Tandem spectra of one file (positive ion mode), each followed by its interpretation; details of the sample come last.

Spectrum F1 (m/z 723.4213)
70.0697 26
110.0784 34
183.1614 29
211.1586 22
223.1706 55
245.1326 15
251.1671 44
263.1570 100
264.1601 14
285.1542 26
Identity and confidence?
Ion formula C37H55N8O7+; adduct and structure open. A better scan would help confirm this. It comes off at 5.4 min.

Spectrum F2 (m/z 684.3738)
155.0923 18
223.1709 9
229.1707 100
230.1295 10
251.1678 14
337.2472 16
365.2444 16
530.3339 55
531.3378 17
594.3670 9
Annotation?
C34H50N7O8+; most likely C34H49N7O8 as [M+H]+. No structure assigned. A better scan would help confirm this. (p = 0.81). It comes off at 4.8 min.
Peak formulas, by exact mass: 155.0923 C6H11N4O+; 229.1707 C15H21N2+; 230.1295 C13H16N3O+; 251.1678 C18H21N+•; 365.2444 C20H33N2O4+; 530.3339 C28H44N5O5+; 594.3670 C33H48N5O5+

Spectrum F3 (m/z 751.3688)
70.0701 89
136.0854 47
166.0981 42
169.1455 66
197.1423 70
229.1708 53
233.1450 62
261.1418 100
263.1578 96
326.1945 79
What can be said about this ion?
Ion formula C38H51N6O10+; adduct and structure open. A better scan would help confirm this. (p = 0.94). It comes off at 4.8 min.
Peak formulas, by exact mass: 166.0981 C8H12N3O+; 169.1455 C8H17N4+; 229.1708 C15H21N2+

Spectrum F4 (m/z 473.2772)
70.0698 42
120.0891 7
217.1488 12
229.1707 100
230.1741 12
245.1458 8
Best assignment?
Ion formula C25H37N4O5+; adduct and structure open. A better scan would help confirm this. (p = 0.98). It comes off at 4.7 min.
Peak formulas, by exact mass: 229.1707 C15H21N2+

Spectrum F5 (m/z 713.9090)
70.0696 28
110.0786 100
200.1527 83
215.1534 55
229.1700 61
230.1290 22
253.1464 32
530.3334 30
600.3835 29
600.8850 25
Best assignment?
Not annotated. It comes off at 5.2 min.

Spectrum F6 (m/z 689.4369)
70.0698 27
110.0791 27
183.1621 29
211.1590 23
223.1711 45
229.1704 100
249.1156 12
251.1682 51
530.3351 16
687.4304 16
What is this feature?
Tentatively CC(C)CC(NC(=O)C1CCCN1C(=O)C(CC(C)C)NC(=O)C1CCCN1C(=O)C(CC(C)C)NC(=O)C(N)Cc1cnc[nH]1)C(=O)O or a related isomer (C34H56N8O7, [M+H]+). A better scan would help confirm this. (p = 0.50). It comes off at 5.1 min.
Possible structures for C34H56N8O7 [M+H]+ (probability): CC(C)CC(NC(=O)C1CCCN1C(=O)C(CC(C)C)NC(=O)C1CCCN1C(=O)C(CC(C)C)NC(=O)C(N)Cc1cnc[nH]1)C(=O)O, p=25%; CC(C)CC(N)C(=O)NC(Cc1cnc[nH]1)C(=O)NC(CC(C)C)C(=O)N1CCCC1C(=O)NC(CC(C)C)C(=O)N1CCCC1C(=O)O, p=3%; not listed, p=72%
Peak formulas, by exact mass: 229.1704 C15H21N2+; 249.1156 C17H15NO+•; 251.1682 C18H21N+•; 530.3351 C28H44N5O5+

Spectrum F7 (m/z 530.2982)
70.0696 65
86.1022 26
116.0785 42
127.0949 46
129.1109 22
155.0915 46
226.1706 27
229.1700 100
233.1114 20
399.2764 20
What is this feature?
Ion formula C27H40N5O6+; adduct and structure open. A better scan would help confirm this. It comes off at 5.5 min.

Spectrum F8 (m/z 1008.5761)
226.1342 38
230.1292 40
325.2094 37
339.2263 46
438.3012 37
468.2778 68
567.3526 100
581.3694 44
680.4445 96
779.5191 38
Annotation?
Tentatively CCC(C)C(NC(=O)C(CCC(=O)O)NC(=O)C(CC(C)C)NC(=O)C(CCC(N)=O)NC(=O)C1CCCN1C(=O)C(N)C(C)C)C(=O)NC(C(=O)N1CCCC1C(=O)NC(CC(N)=O)C(=O)O)C(C)C or a related isomer (C46H77N11O14, [M+H]+). A better scan would help confirm this. (p = 0.51). It comes off at 5.2 min.
Possible structures for C46H77N11O14 [M+H]+ (probability): CCC(C)C(NC(=O)C(CCC(=O)O)NC(=O)C(CC(C)C)NC(=O)C(CCC(N)=O)NC(=O)C1CCCN1C(=O)C(N)C(C)C)C(=O)NC(C(=O)N1CCCC1C(=O)NC(CC(N)=O)C(=O)O)C(C)C, p=19%; not listed, p=81%
Peak formulas, by exact mass: 226.1342 C14H16N3+; 230.1292 C13H16N3O+; 339.2263 C14H27N8O2+; 438.3012 C28H40NO3+; 581.3694 C29H45N10O3+

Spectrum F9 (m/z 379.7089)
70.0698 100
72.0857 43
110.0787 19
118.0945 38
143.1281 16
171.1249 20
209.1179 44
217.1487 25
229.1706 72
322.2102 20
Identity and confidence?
By mass alone: 171.1249 C7H15N4O+. It comes off at 4.9 min.

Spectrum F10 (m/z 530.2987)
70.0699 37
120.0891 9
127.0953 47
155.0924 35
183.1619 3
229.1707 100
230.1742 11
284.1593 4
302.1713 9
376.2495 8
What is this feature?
Tentatively CCC(C)C(NC(=O)C1CCCN1C(=O)C(Cc1ccccc1)NC(=O)C1CCCN1C(=O)CN)C(=O)O or a related isomer (C27H39N5O6, [M+H]+). A better scan would help confirm this. (p = 0.51). It comes off at 4.7 min.
Possible structures for C27H39N5O6 [M+H]+ (probability): CCC(C)C(NC(=O)C1CCCN1C(=O)C(Cc1ccccc1)NC(=O)C1CCCN1C(=O)CN)C(=O)O, p=19%; CC(C)CC(NC(=O)C1CCCN1C(=O)C(Cc1ccccc1)NC(=O)C1CCCN1C(=O)CN)C(=O)O, p=8%; not listed, p=73%
Peak formulas, by exact mass: 155.0924 C6H11N4O+; 229.1707 C15H21N2+; 302.1713 C13H24N3O5+

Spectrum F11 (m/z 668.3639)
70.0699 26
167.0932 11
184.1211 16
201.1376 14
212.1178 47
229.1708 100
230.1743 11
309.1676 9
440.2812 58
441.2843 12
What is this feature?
C30H50N7O10+; most likely C30H49N7O10 as [M+H]+. No structure assigned. Likely class: Peptidomimetics. A better scan would help confirm this. (p = 0.89). It comes off at 4.7 min.
Peak formulas, by exact mass: 167.0932 C7H11N4O+; 229.1708 C15H21N2+; 309.1676 C13H21N6O3+

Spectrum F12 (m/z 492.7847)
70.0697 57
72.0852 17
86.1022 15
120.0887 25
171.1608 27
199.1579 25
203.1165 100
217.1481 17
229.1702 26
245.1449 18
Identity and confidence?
By mass alone: 171.1608 C8H19N4+. It comes off at 5.5 min.

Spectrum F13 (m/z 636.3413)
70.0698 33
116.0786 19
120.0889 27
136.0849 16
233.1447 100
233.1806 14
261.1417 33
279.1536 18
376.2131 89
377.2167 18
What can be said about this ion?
Ion formula C34H46N5O7+; adduct and structure open. A better scan would help confirm this. It comes off at 4.8 min.

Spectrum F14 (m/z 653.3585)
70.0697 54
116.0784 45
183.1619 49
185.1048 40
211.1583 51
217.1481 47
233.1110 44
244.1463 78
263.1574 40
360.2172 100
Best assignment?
Not annotated. It comes off at 5.4 min.

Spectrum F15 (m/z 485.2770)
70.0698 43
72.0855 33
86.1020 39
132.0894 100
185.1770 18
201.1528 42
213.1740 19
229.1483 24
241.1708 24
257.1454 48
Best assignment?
Tentative composition C26H37N4O5+. It comes off at 5.5 min.

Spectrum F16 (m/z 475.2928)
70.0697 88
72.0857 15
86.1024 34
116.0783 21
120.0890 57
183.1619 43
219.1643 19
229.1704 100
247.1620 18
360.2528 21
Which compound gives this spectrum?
C25H39N4O5+; most likely C25H38N4O5 as [M+H]+. No structure assigned. A better scan would help confirm this. (p = 0.92). It comes off at 4.9 min.
Possible structures for C25H38N4O5 [M+H]+ (probability): CCC(C)C(NC(=O)C1CCCN1C(=O)C(Cc1ccccc1)NC(=O)C(N)C(C)C)C(=O)O (in silico), p=12%; CC(C)CC(NC(=O)C1CCCN1C(=O)C(Cc1ccccc1)NC(=O)C(N)C(C)C)C(=O)O (in silico), p=5%; not listed, p=83%
Peak formulas, by exact mass: 183.1619 C9H19N4+; 229.1704 C15H21N2+; 360.2528 C20H32N4O2+•

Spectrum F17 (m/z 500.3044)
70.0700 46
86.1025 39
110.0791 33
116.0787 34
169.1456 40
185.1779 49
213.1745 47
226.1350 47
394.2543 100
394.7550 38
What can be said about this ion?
By mass alone: 169.1456 C8H17N4+. It comes off at 4.7 min.

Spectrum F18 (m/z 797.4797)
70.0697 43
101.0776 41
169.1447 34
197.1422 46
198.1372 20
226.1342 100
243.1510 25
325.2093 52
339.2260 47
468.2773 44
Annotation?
Tentative composition C37H65N8O11+. A better scan would help confirm this. (p = 0.75). It comes off at 5.4 min.
Peak formulas, by exact mass: 169.1447 C8H17N4+; 226.1342 C14H16N3+; 325.2093 C12H29N4O6+; 339.2260 C14H27N8O2+

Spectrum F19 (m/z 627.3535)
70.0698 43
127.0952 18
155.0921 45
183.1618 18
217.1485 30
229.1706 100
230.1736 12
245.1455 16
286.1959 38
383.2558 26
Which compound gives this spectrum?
Tentative composition C32H47N6O7+. A better scan would help confirm this. It comes off at 5.3 min.

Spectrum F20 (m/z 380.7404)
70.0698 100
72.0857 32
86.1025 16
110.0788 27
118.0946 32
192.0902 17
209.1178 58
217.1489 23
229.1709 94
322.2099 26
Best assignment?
Unassigned. It comes off at 4.9 min.

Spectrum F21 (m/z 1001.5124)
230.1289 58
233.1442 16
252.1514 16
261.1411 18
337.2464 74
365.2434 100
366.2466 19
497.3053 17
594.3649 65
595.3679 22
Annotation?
C50H69N10O12+; most likely C50H68N10O12 as [M+H]+. No structure assigned. A better scan would help confirm this. (p = 0.88). It comes off at 5.5 min.
Possible structures for C50H68N10O12 [M+H]+ (probability): CCC(C)C(NC(=O)C1CCCN1C(=O)CNC(=O)C1CCCN1C(=O)C(Cc1ccccc1)NC(=O)C1CCCN1C(=O)C(N)Cc1ccc(O)cc1)C(=O)N1CCCC1C(=O)NC(CC(N)=O)C(=O)O, p=31%; not listed, p=69%
Peak formulas, by exact mass: 230.1289 C13H16N3O+; 252.1514 C18H20O+•; 365.2434 C18H31N5O3+•

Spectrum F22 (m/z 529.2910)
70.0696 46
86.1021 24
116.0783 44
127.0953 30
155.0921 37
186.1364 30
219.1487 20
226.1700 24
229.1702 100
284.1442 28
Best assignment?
Unknown. It comes off at 5.5 min.

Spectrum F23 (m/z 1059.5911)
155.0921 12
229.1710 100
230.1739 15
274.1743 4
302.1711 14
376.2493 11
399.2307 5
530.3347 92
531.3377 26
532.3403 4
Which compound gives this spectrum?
Ion formula C54H79N10O12+; adduct and structure open. A better scan would help confirm this. (p = 0.96). It comes off at 4.9 min.
Possible structures for C27H39N5O6 [2M+H]+ (probability): CCC(C)C(NC(=O)C1CCCN1C(=O)C(Cc1ccccc1)NC(=O)C1CCCN1C(=O)CN)C(=O)O, p=30%; CC(C)CC(NC(=O)C1CCCN1C(=O)C(Cc1ccccc1)NC(=O)C1CCCN1C(=O)CN)C(=O)O, p=17%; not listed, p=53%
Peak formulas, by exact mass: 229.1710 C15H21N2+; 302.1711 C13H24N3O5+; 376.2493 C22H34NO4+; 399.2307 C24H27N6+

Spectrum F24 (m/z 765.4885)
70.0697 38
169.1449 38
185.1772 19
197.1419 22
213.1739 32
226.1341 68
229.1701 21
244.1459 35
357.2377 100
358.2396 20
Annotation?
C37H65N8O9+; most likely C37H64N8O9 as [M+H]+. No structure assigned. A better scan would help confirm this. (p = 0.76). It comes off at 5.5 min.
Peak formulas, by exact mass: 169.1449 C8H17N4+; 185.1772 C9H21N4+; 226.1341 C14H16N3+; 229.1701 C15H21N2+; 244.1459 C14H18N3O+

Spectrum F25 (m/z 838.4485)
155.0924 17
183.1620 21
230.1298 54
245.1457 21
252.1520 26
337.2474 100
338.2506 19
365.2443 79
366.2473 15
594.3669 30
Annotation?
C41H60N9O10+; most likely C41H59N9O10 as [M+H]+. No structure assigned. A better scan would help confirm this. (p = 0.84). It comes off at 4.8 min.
Possible structures for C41H59N9O10 [M+H]+ (probability): CCC(C)C(NC(=O)C1CCCN1C(=O)CNC(=O)C1CCCN1C(=O)C(Cc1ccccc1)NC(=O)C1CCCN1)C(=O)N1CCCC1C(=O)NC(CC(N)=O)C(=O)O, p=35%; CC(C)CC(NC(=O)C1CCCN1C(=O)CNC(=O)C1CCCN1C(=O)C(Cc1ccccc1)NC(=O)C1CCCN1)C(=O)N1CCCC1C(=O)NC(CC(N)=O)C(=O)O (in silico), p=3%; not listed, p=62%
Peak formulas, by exact mass: 155.0924 C6H11N4O+; 230.1298 C13H16N3O+; 252.1520 C18H20O+•; 337.2474 C15H29N8O+; 365.2443 C20H33N2O4+

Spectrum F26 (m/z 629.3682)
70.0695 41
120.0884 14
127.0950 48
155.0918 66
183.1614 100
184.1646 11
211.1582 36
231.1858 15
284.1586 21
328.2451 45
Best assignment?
Ion formula C32H49N6O7+; adduct and structure open. A better scan would help confirm this. It comes off at 5.5 min.

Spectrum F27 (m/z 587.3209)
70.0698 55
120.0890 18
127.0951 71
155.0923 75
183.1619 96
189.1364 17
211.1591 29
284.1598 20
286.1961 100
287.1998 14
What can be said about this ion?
Ion formula C29H43N6O7+; adduct and structure open. A better scan would help confirm this. It comes off at 4.8 min.

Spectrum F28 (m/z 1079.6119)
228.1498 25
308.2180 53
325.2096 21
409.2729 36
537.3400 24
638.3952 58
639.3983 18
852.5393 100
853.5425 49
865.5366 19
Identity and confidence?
C49H83N12O15+; most likely C49H82N12O15 as [M+H]+. No structure assigned. A better scan would help confirm this. (p = 0.87). It comes off at 5.2 min.
Possible structures for C49H82N12O15 [M+H]+ (probability): CCC(C)C(NC(=O)C(N)CC(N)=O)C(=O)N1CCCC1C(=O)N1CCCC1C(=O)NC(CC(C)C)C(=O)NC(C(=O)NC(CCC(N)=O)C(=O)NC(C(=O)N1CCCC1C(=O)NC(C(=O)O)C(C)C)C(C)O)C(C)O, p=18%; not listed, p=82%
Peak formulas, by exact mass: 228.1498 C14H18N3+; 308.2180 C13H30N3O5+; 409.2729 C23H33N6O+

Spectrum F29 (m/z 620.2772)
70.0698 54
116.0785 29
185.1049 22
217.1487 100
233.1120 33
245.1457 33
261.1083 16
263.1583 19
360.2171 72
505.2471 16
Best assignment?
C29H42N5O8S+; most likely C29H41N5O8S as [M+H]+. No structure assigned. A better scan would help confirm this. (p = 0.88). It comes off at 4.9 min.
Possible structures for C29H41N5O8S [M+H]+ (probability): CSCCC(NC(=O)C(N)CCC(=O)O)C(=O)N1CCCC1C(=O)NC(Cc1ccccc1)C(=O)N1CCCC1C(=O)O (in silico), p=18%; not listed, p=82%
Peak formulas, by exact mass: 217.1487 C9H21N4S+; 233.1120 C13H17N2S+; 261.1083 C10H17N2O6+; 263.1583 C15H23N2S+; 360.2171 C21H30NO4+; 505.2471 C28H33N4O5+

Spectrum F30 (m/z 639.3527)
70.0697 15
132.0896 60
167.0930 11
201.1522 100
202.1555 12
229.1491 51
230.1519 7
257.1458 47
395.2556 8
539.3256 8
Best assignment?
Tentative composition C33H47N6O7+. A better scan would help confirm this. (p = 0.71). It comes off at 5.5 min.
Peak formulas, by exact mass: 167.0930 C7H11N4O+; 201.1522 C14H19N+•; 257.1458 C7H21N4O6+

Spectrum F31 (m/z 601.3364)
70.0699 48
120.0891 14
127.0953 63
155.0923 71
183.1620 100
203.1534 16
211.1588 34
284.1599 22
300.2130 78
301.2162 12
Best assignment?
Ion formula C30H45N6O7+; adduct and structure open. A better scan would help confirm this. It comes off at 4.9 min.

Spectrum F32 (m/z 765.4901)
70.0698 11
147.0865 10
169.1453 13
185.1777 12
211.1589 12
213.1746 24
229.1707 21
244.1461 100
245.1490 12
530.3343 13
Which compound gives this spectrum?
C37H65N8O9+; most likely C37H64N8O9 as [M+H]+. No structure assigned. A better scan would help confirm this. (p = 0.72). It comes off at 5.0 min.
Peak formulas, by exact mass: 169.1453 C8H17N4+; 229.1707 C15H21N2+

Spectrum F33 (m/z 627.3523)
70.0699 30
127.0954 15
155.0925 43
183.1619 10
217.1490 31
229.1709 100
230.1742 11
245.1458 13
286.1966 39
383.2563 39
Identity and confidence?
Tentatively Isoleucine, L-prolyl-phenylalanyl-prolylglycyl-prolyl-, CCC(C)C(NC(=O)C1CCCN1C(=O)CNC(=O)C1CCCN1C(=O)C(Cc1ccccc1)NC(=O)C1CCCN1)C(=O)O or a related isomer (C32H46N6O7, [M+H]+). A better scan would help confirm this. (p = 0.63). It comes off at 4.7 min.
Possible structures for C32H46N6O7 [M+H]+ (probability): Isoleucine, L-prolyl-phenylalanyl-prolylglycyl-prolyl-, CCC(C)C(NC(=O)C1CCCN1C(=O)CNC(=O)C1CCCN1C(=O)C(Cc1ccccc1)NC(=O)C1CCCN1)C(=O)O, p=63%; CC(C)CC(NC(=O)C1CCCN1C(=O)CNC(=O)C1CCCN1C(=O)C(Cc1ccccc1)NC(=O)C1CCCN1)C(=O)O (in silico), p=3%; not listed, p=34%
Peak formulas, by exact mass: 155.0925 C6H11N4O+; 229.1709 C15H21N2+

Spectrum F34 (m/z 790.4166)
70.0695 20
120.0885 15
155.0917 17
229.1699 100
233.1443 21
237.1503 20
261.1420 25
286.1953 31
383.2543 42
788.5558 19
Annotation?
Tentatively CCC(C)C(NC(=O)C1CCCN1C(=O)CNC(=O)C1CCCN1C(=O)C(Cc1ccccc1)NC(=O)C1CCCN1C(=O)C(N)Cc1ccc(O)cc1)C(=O)O or a related isomer (C41H55N7O9, [M+H]+). A better scan would help confirm this. (p = 0.68). It comes off at 5.6 min.
Possible structures for C41H55N7O9 [M+H]+ (probability): CCC(C)C(NC(=O)C1CCCN1C(=O)CNC(=O)C1CCCN1C(=O)C(Cc1ccccc1)NC(=O)C1CCCN1C(=O)C(N)Cc1ccc(O)cc1)C(=O)O, p=68%; not listed, p=32%
Peak formulas, by exact mass: 229.1699 C15H21N2+; 383.2543 C20H35N2O5+

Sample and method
Organism or sample type: Burkholderia
Acquired on: impact
Strain: Burkholderia cenocepacia J2315
Genotype: wild type
Medium: LB
Extract: solid-phase extraction
Project: Burkholderia trimethoprim LB
